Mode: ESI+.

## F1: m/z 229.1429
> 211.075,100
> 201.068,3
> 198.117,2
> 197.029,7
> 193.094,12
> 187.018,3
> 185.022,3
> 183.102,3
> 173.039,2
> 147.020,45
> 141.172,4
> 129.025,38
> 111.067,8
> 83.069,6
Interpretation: Tentative composition C12H21O4+. This scan alone may not settle the call. Some main peaks are unassigned, so the spectrum may be mixed. RT = 10.1 min

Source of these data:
Sample origin: Homo sapiens
Instrument: LTQ Orbitrap Velos (Thermo Scientific)
Preparation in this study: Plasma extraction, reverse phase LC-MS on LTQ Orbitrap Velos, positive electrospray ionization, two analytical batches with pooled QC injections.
Material: maternal plasma
Title: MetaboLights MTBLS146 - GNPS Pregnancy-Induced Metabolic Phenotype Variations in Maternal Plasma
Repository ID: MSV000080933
